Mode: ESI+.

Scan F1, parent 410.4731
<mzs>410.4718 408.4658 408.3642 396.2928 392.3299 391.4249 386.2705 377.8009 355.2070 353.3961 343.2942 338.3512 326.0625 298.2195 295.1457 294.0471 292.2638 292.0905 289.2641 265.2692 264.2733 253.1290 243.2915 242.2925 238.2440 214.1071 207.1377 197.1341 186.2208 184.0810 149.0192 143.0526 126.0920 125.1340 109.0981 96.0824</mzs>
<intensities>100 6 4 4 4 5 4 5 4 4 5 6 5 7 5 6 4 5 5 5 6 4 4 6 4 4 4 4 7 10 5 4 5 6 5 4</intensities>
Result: Ion formula probably C28H60N+. This scan alone may not settle the call. It comes off at 9.2 min.

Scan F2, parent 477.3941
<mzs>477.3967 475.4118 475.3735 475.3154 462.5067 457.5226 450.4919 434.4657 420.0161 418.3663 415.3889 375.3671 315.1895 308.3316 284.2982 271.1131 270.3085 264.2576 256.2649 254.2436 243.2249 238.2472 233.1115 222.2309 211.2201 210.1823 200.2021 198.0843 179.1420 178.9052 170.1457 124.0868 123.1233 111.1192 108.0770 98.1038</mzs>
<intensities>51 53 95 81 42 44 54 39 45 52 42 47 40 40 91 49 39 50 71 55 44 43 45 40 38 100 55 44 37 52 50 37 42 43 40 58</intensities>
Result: Ion formula probably C30H53O4+. Some main peaks are unassigned, so the spectrum may be mixed. It comes off at 10.3 min.

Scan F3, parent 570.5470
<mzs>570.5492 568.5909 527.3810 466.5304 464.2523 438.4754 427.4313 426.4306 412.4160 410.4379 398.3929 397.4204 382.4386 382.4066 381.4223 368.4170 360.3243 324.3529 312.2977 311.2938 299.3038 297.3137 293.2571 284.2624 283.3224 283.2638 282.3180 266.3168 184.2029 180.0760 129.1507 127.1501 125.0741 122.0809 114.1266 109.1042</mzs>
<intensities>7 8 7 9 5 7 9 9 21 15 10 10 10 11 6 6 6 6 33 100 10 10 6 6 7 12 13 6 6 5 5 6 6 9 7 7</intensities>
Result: Ion formula probably C35H72NO4+. Estimated probability 0.54. It comes off at 10.8 min.
Peak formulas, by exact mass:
- 114.1266 = C7H16N+
- 122.0809 = C4H12NO3+
- 283.2638 = C18H35O2+
- 297.3137 = C20H41O+
- 311.2938 = C20H39O2+
- 382.4386 = C26H56N+ (C9H16O4 lost)
- 410.4379 = C27H56NO+ (C8H16O3 lost)
- 412.4160 = C26H54NO2+ (C9H18O2 lost)
- 426.4306 = C27H56NO2+ (C8H16O2 lost)
- 570.5492 = C35H72NO4+ (precursor)

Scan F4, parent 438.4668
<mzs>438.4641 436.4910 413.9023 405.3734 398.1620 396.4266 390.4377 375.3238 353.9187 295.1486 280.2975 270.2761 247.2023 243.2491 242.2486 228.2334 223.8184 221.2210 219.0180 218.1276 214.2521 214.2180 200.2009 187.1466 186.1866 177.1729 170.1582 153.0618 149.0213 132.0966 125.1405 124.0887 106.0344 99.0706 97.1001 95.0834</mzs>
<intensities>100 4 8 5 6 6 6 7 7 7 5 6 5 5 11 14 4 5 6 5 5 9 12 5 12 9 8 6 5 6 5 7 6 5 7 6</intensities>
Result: Ion formula probably C29H60NO+. It comes off at 11.4 min.

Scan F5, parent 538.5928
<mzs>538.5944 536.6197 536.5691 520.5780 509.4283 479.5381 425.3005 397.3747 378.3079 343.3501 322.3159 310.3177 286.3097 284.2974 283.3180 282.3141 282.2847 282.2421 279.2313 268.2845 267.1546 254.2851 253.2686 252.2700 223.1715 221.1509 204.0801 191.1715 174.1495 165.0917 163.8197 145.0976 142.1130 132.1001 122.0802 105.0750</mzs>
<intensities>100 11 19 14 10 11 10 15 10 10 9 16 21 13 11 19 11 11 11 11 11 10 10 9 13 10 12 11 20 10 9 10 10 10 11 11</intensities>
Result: Ion formula probably C36H76NO+. Some main peaks are unassigned, so the spectrum may be mixed. It comes off at 9.2 min.

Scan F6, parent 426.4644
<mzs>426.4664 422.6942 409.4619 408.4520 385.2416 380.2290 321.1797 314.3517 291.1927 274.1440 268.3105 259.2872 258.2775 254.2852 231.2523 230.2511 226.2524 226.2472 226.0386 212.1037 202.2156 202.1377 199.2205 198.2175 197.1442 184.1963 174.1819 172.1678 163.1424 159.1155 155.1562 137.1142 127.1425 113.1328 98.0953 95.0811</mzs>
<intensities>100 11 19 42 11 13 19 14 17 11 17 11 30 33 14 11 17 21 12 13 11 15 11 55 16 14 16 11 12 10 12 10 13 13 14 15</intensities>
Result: Ion formula probably C28H60NO+. This scan alone may not settle the call. Some main peaks are unassigned, so the spectrum may be mixed. It comes off at 11.3 min.

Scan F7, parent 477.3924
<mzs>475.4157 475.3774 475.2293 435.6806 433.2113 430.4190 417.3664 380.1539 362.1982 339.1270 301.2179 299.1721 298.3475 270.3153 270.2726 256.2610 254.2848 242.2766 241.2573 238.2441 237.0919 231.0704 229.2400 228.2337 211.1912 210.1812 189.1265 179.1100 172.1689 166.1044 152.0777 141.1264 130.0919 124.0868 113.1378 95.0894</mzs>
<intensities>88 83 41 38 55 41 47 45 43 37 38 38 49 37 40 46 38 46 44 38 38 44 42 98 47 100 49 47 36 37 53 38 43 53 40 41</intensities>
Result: Ion formula probably C30H53O4+. Some main peaks are unassigned, so the spectrum may be mixed. It comes off at 10.3 min.

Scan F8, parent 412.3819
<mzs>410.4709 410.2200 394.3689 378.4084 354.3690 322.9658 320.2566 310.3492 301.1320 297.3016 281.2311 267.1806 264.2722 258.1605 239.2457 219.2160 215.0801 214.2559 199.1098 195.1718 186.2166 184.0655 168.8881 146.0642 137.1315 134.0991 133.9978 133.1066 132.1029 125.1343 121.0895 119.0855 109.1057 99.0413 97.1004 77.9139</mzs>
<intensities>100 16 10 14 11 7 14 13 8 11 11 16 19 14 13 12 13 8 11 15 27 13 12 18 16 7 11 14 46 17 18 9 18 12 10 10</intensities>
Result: Fragments with one fitting formula: 119.0855 C9H11+, 97.1004 C7H13+. It comes off at 9.0 min.

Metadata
Species named by the depositors: Pseudomonas aeruginosa group
Instrument: maXis
This injection: health: cystic fibrosis; material: sputum culture in artificial CF medium; setting: pH 6
Data set: WinCF pH Experiments
MassIVE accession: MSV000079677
